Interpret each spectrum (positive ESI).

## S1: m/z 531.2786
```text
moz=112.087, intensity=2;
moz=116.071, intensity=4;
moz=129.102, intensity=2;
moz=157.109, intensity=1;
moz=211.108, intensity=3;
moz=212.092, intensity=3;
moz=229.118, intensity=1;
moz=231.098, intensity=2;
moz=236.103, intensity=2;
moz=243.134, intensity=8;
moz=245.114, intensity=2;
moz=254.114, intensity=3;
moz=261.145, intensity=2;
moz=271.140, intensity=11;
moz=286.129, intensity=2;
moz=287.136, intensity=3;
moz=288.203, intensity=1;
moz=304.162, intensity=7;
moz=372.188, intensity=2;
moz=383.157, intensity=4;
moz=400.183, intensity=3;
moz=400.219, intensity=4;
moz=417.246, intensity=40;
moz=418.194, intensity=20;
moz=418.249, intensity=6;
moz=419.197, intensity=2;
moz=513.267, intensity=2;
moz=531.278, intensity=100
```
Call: Fragments with one fitting formula: 116.071 C5H10NO2+, 112.087 C5H10N3+. Ranked ion formulas (unconfirmed): C22H39N6O9+ (score 0.09, explains 91%). tR 2.3 min.

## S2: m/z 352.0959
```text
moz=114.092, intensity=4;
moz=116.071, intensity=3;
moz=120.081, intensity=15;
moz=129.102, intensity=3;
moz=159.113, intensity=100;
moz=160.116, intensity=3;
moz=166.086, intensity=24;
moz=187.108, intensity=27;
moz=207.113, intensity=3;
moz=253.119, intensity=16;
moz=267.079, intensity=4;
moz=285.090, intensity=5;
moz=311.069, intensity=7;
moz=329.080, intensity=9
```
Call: Ranked ion formulas (unconfirmed): C15H18N3O5S+ (score 0.59, explains 90%). If right, neutral C15H17N3O5S, [M+H]+. If C15H18N3O5S+: assigned ions: 311.069 C13H15N2O5S+, 285.090 C12H17N2O4S+, 267.079 C12H15N2O3S+, 253.119 C12H17N2O4+, 166.086 C9H12NO2+. tR 2.3 min.

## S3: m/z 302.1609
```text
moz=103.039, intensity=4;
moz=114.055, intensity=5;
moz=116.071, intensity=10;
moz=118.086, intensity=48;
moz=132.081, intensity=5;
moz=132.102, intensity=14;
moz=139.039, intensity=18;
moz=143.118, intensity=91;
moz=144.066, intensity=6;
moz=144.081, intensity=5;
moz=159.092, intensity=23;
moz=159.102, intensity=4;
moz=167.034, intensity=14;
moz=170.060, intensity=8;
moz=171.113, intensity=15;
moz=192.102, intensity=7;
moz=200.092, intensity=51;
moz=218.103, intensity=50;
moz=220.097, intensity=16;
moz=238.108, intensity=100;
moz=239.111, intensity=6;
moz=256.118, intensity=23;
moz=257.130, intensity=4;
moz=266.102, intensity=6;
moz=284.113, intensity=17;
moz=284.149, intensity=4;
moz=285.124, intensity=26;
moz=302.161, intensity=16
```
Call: Ion formula probably C14H24NO6+. A better scan would help confirm this. tR 2.3 min.
Peaks:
302.161: precursor
256.118: C12H18NO5+ loss of C2H6O
238.108: C12H16NO4+ loss of C2H8O2
220.097: C12H14NO3+ loss of C2H10O3
218.103: C9H16NO5+ loss of C5H8O
200.092: C9H14NO4+ loss of C5H10O2
192.102: C11H14NO2+ loss of C3H10O4
170.060: C11H8NO+ loss of C3H16O5
159.102: C8H15O3+ loss of C6H9NO3
144.081: C10H10N+ loss of C4H14O6
144.066: C6H10NO3+ loss of C8H14O3
139.039: C7H7O3+ loss of C7H17NO3
132.102: C6H14NO2+ loss of C8H10O4
132.081: C9H10N+ loss of C5H14O6
118.086: C5H12NO2+ loss of C9H12O4
116.071: C5H10NO2+ loss of C9H14O4
114.055: C5H8NO2+ loss of C9H16O4
103.039: C4H7O3+ loss of C10H17NO3

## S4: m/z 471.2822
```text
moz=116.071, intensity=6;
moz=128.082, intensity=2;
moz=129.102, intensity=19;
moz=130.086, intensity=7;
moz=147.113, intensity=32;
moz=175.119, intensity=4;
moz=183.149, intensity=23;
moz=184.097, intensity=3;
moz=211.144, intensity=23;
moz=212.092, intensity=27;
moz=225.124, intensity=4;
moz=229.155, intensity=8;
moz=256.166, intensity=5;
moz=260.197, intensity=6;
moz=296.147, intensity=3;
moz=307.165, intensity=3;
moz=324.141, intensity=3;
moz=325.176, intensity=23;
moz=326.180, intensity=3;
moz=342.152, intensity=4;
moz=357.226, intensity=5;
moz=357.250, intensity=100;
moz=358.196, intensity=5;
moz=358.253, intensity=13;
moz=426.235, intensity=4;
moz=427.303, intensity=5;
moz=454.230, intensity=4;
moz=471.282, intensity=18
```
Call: Likely formula C22H38N4O7 ([M+H]+, ion C22H39N4O7+). tR 2.4 min.
Peaks:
471.282: precursor
358.196: C16H28N3O6+ loss of C6H11NO
357.250: C17H33N4O4+ loss of C5H6O3
325.176: C16H25N2O5+ loss of C6H14N2O2
260.197: C12H26N3O3+
256.166: C12H22N3O3+
229.155: C11H21N2O3+
212.092: C10H14NO4+
211.144: C11H19N2O2+
183.149: C10H19N2O+
175.119: C6H15N4O2+
147.113: C6H15N2O2+
130.086: C6H12NO2+
116.071: C5H10NO2+

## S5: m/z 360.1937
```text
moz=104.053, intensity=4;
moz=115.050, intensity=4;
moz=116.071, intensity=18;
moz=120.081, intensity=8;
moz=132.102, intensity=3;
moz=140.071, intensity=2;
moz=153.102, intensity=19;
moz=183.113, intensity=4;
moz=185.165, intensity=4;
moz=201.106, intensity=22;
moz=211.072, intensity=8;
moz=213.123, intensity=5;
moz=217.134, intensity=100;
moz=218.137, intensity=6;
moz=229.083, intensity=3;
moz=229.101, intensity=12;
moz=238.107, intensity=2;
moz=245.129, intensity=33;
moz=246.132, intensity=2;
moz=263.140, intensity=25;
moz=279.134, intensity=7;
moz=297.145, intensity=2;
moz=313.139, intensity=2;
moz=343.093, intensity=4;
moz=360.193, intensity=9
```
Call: Ion formula probably C16H30N3O4S+. A better scan would help confirm this. tR 2.4 min.
Peaks:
360.193: precursor
263.140: C14H19N2O3+ loss of C2H11NOS
245.129: C14H17N2O2+ loss of C2H13NO2S
229.101: C10H17N2O2S+ loss of C6H13NO2
217.134: C13H17N2O+ loss of C3H13NO3S
213.123: C10H17N2O3+ loss of C6H13NOS
211.072: C9H11N2O4+ loss of C7H19NS
201.106: C9H17N2OS+ loss of C7H13NO3
183.113: C9H15N2O2+ loss of C7H15NO2S
153.102: C8H13N2O+
116.071: C5H10NO2+

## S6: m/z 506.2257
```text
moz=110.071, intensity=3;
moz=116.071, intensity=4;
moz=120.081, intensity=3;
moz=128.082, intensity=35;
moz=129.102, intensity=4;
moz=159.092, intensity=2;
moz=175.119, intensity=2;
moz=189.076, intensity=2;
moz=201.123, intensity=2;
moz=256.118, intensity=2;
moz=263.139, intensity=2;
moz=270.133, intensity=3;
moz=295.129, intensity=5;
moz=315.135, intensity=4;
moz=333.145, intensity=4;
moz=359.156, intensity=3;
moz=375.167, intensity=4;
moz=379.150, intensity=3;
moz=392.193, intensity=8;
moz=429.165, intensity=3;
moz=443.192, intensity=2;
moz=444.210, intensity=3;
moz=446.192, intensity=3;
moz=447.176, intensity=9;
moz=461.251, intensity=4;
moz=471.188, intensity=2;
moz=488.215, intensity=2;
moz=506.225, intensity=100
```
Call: Likely formula C23H31N5O8 ([M+H]+, ion C23H32N5O8+). tR 2.4 min.
Peaks:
506.225: precursor
488.215: C23H30N5O7+ loss of H2O
471.188: C23H27N4O7+ loss of H2O + NH3
447.176: C22H27N2O8+ loss of CH5N3
446.192: C22H28N3O7+ loss of CH4N2O
443.192: C22H27N4O6+ loss of CH5NO2
429.165: C22H25N2O7+ loss of CH7N3O
392.193: C18H26N5O5+ loss of C5H6O3
379.150: C18H23N2O7+ loss of C5H9N3O
375.167: C18H23N4O5+ loss of C5H9NO3
359.156: C14H23N4O7+ loss of C9H9NO
333.145: C17H21N2O5+ loss of C6H11N3O3
315.135: C17H19N2O4+ loss of C6H13N3O4
295.129: C14H19N2O5+
270.133: C13H20NO5+
263.139: C14H19N2O3+
256.118: C12H18NO5+
201.123: C9H17N2O3+
189.076: C8H13O5+
175.119: C6H15N4O2+
159.092: C10H11N2+
128.082: C5H10N3O+
116.071: C5H10NO2+
110.071: C5H8N3+

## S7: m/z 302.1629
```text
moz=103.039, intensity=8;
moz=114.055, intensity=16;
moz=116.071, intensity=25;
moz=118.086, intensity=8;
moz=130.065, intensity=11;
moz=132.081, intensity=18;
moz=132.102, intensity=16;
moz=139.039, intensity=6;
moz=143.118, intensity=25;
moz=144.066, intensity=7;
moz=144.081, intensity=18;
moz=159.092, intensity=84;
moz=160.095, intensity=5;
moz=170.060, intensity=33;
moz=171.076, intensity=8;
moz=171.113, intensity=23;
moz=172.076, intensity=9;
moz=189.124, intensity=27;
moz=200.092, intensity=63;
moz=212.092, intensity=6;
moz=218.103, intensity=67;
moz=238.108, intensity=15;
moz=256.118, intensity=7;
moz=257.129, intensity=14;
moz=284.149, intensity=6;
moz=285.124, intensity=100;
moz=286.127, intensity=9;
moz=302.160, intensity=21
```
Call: Fragments with one fitting formula: 171.113 C8H15N2O2+, 159.092 C10H11N2+, 144.081 C10H10N+, 143.118 C7H15N2O+, 132.102 C6H14NO2+, 132.081 C9H10N+, 130.065 C9H8N+, 118.086 C5H12NO2+, 116.071 C5H10NO2+, 114.055 C5H8NO2+. tR 2.4 min.

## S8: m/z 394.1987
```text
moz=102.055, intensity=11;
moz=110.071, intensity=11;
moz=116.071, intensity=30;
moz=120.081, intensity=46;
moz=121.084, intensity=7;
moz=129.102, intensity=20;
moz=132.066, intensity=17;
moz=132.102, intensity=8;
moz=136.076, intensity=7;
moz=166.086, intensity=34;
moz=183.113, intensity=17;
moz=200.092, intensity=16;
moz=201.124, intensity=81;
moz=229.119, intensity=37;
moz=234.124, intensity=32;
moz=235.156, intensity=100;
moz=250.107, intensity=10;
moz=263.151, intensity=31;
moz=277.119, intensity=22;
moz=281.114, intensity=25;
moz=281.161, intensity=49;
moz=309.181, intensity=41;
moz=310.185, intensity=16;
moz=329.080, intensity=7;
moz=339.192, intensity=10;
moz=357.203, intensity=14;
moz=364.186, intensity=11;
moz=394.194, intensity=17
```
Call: Ion formula probably C19H28N3O6+. A better scan would help confirm this. tR 2.4 min.
Peaks:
394.194: precursor
364.186: C18H26N3O5+ loss of CH2O
339.192: C17H27N2O5+ loss of C2HNO
309.181: C16H25N2O4+ loss of C3H3NO2
281.114: C13H17N2O5+ loss of C6H11NO
277.119: C14H17N2O4+ loss of C5H11NO2
250.107: C13H16NO4+ loss of C6H12N2O2
234.124: C12H16N3O2+ loss of C7H12O4
229.119: C10H17N2O4+ loss of C9H11NO2
201.124: C9H17N2O3+ loss of C10H11NO3
200.092: C9H14NO4+ loss of C10H14N2O2
183.113: C9H15N2O2+
166.086: C9H12NO2+
136.076: C8H10NO+
132.102: C6H14NO2+
132.066: C5H10NO3+
116.071: C5H10NO2+
110.071: C5H8N3+
102.055: C4H8NO2+

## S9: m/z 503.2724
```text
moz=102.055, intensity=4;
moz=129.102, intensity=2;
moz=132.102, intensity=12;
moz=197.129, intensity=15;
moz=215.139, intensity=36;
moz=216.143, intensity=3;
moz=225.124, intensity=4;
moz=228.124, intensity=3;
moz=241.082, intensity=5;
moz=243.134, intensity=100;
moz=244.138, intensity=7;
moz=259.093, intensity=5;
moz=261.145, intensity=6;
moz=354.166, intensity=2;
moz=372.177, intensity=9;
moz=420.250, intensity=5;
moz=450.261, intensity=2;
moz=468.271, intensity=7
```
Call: Tentatively CC(C)CC(N)C(=O)NC(CCC(=O)O)C(=O)NC(CCC(=O)O)C(=O)NC(CC(C)C)C(=O)O or a related isomer (C22H38N4O9, [M+H]+). tR 2.4 min.
Chance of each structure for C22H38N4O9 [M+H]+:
CC(C)CC(N)C(=O)NC(CCC(=O)O)C(=O)NC(CCC(=O)O)C(=O)NC(CC(C)C)C(=O)O, p=16%
none of these, p=84%
Peaks:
372.177: C16H26N3O7+ loss of C6H13NO2
261.145: C11H21N2O5+
259.093: C10H15N2O6+
243.134: C11H19N2O4+
241.082: C10H13N2O5+
215.139: C10H19N2O3+
197.129: C10H17N2O2+
132.102: C6H14NO2+
102.055: C4H8NO2+

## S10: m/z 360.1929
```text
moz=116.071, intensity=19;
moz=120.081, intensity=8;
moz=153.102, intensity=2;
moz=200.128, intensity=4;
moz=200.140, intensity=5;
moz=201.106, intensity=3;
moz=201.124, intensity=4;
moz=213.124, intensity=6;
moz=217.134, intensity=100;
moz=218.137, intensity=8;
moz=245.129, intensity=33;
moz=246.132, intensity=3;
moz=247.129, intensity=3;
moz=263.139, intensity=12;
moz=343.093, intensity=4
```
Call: Probably not a sample metabolite as such: calcium adduct ion, CaC15H32N2O5+. tR 2.4 min.

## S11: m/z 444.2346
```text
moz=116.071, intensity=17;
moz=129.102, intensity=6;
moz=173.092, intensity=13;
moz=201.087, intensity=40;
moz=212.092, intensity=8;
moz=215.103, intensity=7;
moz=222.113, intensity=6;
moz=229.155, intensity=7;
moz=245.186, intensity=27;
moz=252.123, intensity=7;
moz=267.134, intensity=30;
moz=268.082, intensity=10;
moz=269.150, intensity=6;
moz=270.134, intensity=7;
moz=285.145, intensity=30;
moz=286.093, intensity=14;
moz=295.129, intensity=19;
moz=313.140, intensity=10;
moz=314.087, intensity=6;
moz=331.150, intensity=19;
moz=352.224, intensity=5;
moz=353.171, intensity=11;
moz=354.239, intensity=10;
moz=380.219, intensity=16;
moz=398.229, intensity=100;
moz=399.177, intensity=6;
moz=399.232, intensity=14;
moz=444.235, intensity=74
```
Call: Likely formula C20H33N3O8 ([M+H]+, ion C20H34N3O8+). Likely class: Carboxylic acids and derivatives. A better scan would help confirm this. tR 2.6 min.
Peaks:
444.235: precursor
399.177: C18H27N2O8+ loss of C2H7N
398.229: C19H32N3O6+ loss of CH2O2
380.219: C19H30N3O5+ loss of CH2O2 + H2O
354.239: C18H32N3O4+ loss of C2H2O4
353.171: C17H25N2O6+ loss of C3H9NO2
352.224: C18H30N3O4+ loss of C2H4O4
331.150: C14H23N2O7+ loss of C6H11NO
314.087: C13H16NO8+ loss of C7H18N2
313.140: C14H21N2O6+ loss of C6H13NO2
295.129: C14H19N2O5+ loss of C6H15NO3
286.093: C12H16NO7+ loss of C8H18N2O
285.145: C13H21N2O5+ loss of C7H13NO3
270.134: C13H20NO5+ loss of C7H14N2O3
269.150: C13H21N2O4+ loss of C7H13NO4
268.082: C12H14NO6+ loss of C8H20N2O2
267.134: C13H19N2O4+ loss of C7H15NO4
252.123: C13H18NO4+ loss of C7H16N2O4
245.186: C12H25N2O3+ loss of C8H9NO5
229.155: C11H21N2O3+
222.113: C12H16NO3+
215.103: C9H15N2O4+
212.092: C10H14NO4+
201.087: C8H13N2O4+
173.092: C7H13N2O3+
116.071: C5H10NO2+

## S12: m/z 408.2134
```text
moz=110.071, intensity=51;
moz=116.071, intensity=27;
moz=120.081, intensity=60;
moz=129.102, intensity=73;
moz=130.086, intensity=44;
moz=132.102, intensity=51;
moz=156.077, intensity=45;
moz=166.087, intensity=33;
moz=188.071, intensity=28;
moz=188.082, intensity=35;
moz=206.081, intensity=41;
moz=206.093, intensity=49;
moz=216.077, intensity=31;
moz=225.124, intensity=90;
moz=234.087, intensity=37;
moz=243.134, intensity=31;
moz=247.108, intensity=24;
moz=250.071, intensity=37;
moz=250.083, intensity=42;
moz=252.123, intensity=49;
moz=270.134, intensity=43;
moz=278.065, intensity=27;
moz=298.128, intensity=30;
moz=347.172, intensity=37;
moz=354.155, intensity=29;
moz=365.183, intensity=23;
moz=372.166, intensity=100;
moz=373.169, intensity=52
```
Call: Ion formula probably C20H30N3O6+. A better scan would help confirm this. tR 2.6 min.
Peaks:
365.183: C19H27NO6+•
347.172: C19H25NO5+•
298.128: C14H20NO6+ loss of C6H10N2
278.065: C13H12NO6+ loss of C7H18N2
270.134: C13H20NO5+ loss of C7H10N2O
252.123: C13H18NO4+ loss of C7H12N2O2
250.083: C11H12N3O4+ loss of C9H18O2
250.071: C12H12NO5+ loss of C8H18N2O
247.108: C13H15N2O3+ loss of C7H15NO3
243.134: C11H19N2O4+ loss of C9H11NO2
234.087: C11H12N3O3+ loss of C9H18O3
225.124: C11H17N2O3+ loss of C9H13NO3
216.077: C11H10N3O2+ loss of C9H20O4
206.093: C10H12N3O2+
206.081: C11H12NO3+
188.082: C10H10N3O+
188.071: C11H10NO2+
166.087: C9H12NO2+
156.077: C6H10N3O2+
132.102: C6H14NO2+
130.086: C6H12NO2+
116.071: C5H10NO2+
110.071: C5H8N3+

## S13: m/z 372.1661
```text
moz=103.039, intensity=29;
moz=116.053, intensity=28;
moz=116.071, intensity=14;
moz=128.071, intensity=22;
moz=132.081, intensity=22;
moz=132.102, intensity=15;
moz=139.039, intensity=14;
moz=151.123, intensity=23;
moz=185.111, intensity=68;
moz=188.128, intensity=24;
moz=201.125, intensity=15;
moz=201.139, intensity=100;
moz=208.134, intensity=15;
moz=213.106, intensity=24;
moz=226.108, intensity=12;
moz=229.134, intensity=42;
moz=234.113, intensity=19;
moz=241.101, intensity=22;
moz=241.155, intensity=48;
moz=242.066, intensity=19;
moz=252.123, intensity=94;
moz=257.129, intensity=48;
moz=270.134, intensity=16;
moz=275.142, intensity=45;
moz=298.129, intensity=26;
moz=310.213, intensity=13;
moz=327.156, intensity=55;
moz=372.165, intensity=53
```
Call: Composition C17H26NO8+; not identified further. A better scan would help confirm this. Much of the strong signal is not assigned to this ion. tR 2.6 min.

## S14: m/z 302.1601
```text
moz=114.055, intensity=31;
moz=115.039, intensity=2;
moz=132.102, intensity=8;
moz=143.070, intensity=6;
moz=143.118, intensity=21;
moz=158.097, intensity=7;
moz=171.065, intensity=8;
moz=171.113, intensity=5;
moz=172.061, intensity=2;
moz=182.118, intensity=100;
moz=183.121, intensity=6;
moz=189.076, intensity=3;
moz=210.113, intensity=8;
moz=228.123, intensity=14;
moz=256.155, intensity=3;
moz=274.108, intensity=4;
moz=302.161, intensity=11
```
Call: Likely formula C14H23NO6 ([M+H]+, ion C14H24NO6+). tR 2.6 min.
Peaks:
302.161: precursor
228.123: C11H18NO4+ loss of C3H6O2
210.113: C11H16NO3+ loss of C3H8O3
182.118: C10H16NO2+ loss of C4H8O4
171.065: C8H11O4+ loss of C6H13NO2
158.097: C11H12N+ loss of C3H12O6
143.070: C7H11O3+ loss of C7H13NO3
132.102: C6H14NO2+ loss of C8H10O4
114.055: C5H8NO2+ loss of C9H16O4

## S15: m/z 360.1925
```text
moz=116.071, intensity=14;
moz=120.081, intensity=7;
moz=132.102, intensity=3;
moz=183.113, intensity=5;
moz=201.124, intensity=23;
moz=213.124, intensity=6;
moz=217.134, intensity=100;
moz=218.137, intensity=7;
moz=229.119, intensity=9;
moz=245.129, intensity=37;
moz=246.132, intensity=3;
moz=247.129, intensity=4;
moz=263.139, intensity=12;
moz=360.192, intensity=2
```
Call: Likely Phe-Pro-Pro, NC(Cc1ccccc1)C(=O)N1CCCC1C(=O)N1CCCC1C(=O)O or a close isomer (C19H25N3O4, [M+H]+). tR 2.6 min.
Chance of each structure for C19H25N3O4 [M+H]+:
Phe-Pro-Pro, NC(Cc1ccccc1)C(=O)N1CCCC1C(=O)N1CCCC1C(=O)O, p=73%
Pro-Phe-Pro, O=C(NC(Cc1ccccc1)C(=O)N1CCCC1C(=O)O)C1CCCN1, p=6%
none of these, p=21%
Peaks:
360.192: precursor
263.139: C14H19N2O3+ loss of C5H7NO
245.129: C14H17N2O2+ loss of C5H9NO2
229.119: C10H17N2O4+ loss of C9H9N
217.134: C13H17N2O+ loss of C6H9NO3
213.124: C10H17N2O3+ loss of C9H9NO
201.124: C9H17N2O3+ loss of C10H9NO
183.113: C9H15N2O2+ loss of C10H11NO2
116.071: C5H10NO2+

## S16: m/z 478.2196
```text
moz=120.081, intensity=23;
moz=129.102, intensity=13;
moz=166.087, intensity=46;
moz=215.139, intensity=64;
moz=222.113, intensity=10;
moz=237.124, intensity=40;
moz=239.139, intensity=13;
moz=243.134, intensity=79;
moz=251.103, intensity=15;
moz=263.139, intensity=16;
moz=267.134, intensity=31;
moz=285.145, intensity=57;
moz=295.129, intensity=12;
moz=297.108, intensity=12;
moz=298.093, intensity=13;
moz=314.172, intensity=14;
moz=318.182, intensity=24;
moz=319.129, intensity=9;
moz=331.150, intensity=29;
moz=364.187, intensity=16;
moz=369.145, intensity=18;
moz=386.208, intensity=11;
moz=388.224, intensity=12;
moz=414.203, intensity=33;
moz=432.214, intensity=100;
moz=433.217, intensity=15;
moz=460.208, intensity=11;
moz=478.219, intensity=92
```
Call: Likely formula C23H31N3O8 ([M+H]+, ion C23H32N3O8+). Likely class: Carboxylic acids and derivatives. tR 2.6 min.
Peaks:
478.219: precursor
460.208: C23H30N3O7+ loss of H2O
432.214: C22H30N3O6+ loss of CH2O2
414.203: C22H28N3O5+ loss of CH2O2 + H2O
388.224: C21H30N3O4+ loss of C2H2O4
386.208: C21H28N3O4+ loss of C2H4O4
369.145: C20H21N2O5+ loss of C3H11NO3
364.187: C18H26N3O5+ loss of C5H6O3
331.150: C14H23N2O7+ loss of C9H9NO
319.129: C16H19N2O5+ loss of C7H13NO3
318.182: C17H24N3O3+ loss of C6H8O5
314.172: C14H24N3O5+ loss of C9H8O3
298.093: C13H16NO7+ loss of C10H16N2O
297.108: C13H17N2O6+ loss of C10H15NO2
295.129: C14H19N2O5+ loss of C9H13NO3
285.145: C13H21N2O5+ loss of C10H11NO3
267.134: C13H19N2O4+
263.139: C14H19N2O3+
251.103: C12H15N2O4+
243.134: C11H19N2O4+
239.139: C12H19N2O3+
237.124: C12H17N2O3+
222.113: C12H16NO3+
215.139: C10H19N2O3+
166.087: C9H12NO2+

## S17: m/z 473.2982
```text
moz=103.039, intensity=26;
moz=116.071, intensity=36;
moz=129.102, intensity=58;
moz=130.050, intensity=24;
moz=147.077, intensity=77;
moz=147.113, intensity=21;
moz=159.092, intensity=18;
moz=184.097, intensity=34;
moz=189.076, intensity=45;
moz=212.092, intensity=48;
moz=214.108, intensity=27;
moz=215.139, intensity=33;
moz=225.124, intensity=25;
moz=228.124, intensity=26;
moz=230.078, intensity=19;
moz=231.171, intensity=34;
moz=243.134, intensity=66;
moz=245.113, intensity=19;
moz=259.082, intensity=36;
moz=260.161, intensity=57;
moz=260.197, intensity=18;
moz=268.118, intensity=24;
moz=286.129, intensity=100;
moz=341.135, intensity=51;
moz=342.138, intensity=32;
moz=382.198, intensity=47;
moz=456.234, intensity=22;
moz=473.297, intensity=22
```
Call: Likely formula C22H40N4O7 ([M+H]+, ion C22H41N4O7+). A better scan would help confirm this. tR 2.7 min.
Peaks:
473.297: precursor
382.198: C20H30O7+•
286.129: C13H20NO6+ loss of C9H21N3O
268.118: C13H18NO5+
260.197: C12H26N3O3+
260.161: C11H22N3O4+
259.082: C11H15O7+
245.113: C10H17N2O5+
243.134: C11H19N2O4+
231.171: C11H23N2O3+
230.078: C8H12N3O5+
228.124: C11H18NO4+
225.124: C11H17N2O3+
215.139: C10H19N2O3+
214.108: C10H16NO4+
212.092: C10H14NO4+
189.076: C8H13O5+
184.097: C9H14NO3+
159.092: C10H11N2+
147.113: C6H15N2O2+
147.077: C5H11N2O3+
130.050: C5H8NO3+
116.071: C5H10NO2+
103.039: C4H7O3+

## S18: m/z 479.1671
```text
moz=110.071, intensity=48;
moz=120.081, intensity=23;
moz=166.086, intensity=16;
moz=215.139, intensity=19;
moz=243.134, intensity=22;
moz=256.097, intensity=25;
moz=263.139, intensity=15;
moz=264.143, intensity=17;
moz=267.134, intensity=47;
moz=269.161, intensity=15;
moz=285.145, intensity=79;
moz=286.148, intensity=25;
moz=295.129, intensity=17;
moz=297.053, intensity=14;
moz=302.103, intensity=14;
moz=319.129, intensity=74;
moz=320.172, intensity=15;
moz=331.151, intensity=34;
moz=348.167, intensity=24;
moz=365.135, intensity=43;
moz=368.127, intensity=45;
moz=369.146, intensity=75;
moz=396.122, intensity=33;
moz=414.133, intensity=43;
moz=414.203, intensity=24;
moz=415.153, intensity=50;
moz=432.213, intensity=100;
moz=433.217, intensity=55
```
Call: Likely formula C22H26N2O10 ([M+H]+, ion C22H27N2O10+). A better scan would help confirm this. tR 2.7 min.
Peaks:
369.146: C20H21N2O5+ loss of C2H6O5
368.127: C21H20O6+•
365.135: C17H21N2O7+ loss of C5H6O3
348.167: C18H24N2O5+•
331.151: C14H23N2O7+ loss of C8H4O3
320.172: C17H24N2O4+•
319.129: C16H19N2O5+ loss of C6H8O5
302.103: C16H16NO5+ loss of C6H11NO5
295.129: C14H19N2O5+ loss of C8H8O5
285.145: C13H21N2O5+ loss of C9H6O5
267.134: C13H19N2O4+
263.139: C14H19N2O3+
256.097: C15H14NO3+
243.134: C11H19N2O4+
215.139: C10H19N2O3+
166.086: C9H12NO2+

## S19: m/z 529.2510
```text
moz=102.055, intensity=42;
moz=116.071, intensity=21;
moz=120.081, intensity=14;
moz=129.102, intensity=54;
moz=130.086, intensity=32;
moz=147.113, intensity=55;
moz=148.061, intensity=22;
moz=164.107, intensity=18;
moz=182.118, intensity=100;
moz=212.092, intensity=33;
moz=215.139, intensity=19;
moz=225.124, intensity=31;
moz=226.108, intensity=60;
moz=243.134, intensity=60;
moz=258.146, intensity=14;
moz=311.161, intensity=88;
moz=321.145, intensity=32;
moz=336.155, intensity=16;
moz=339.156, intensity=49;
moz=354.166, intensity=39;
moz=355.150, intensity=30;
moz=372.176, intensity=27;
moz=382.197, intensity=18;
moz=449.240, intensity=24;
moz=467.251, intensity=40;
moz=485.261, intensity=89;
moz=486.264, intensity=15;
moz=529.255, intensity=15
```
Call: Losses from the precursor: CO2 to 485.261. Fragments with one fitting formula: 164.107 C10H14NO+, 148.061 C5H10NO4+, 147.113 C6H15N2O2+, 130.086 C6H12NO2+, 116.071 C5H10NO2+, 102.055 C4H8NO2+. Ranked ion formulas (unconfirmed): C23H37N4O10+ (score 0.28, explains 100%). tR 2.7 min.

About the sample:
Species: Streptomyces sp. BK674
Mass spectrometer: Q Exactive
Preparation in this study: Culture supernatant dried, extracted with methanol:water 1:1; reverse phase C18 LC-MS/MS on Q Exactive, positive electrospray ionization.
Strain: Streptomyces sp. BK674
Material: culture supernatant
Method: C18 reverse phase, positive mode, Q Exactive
Medium: R2A
Extract: methanol-water (1:1)
Project: Populus trees 153 microbial isolates
Keywords: Populus tree, Plant-microbiome
Repository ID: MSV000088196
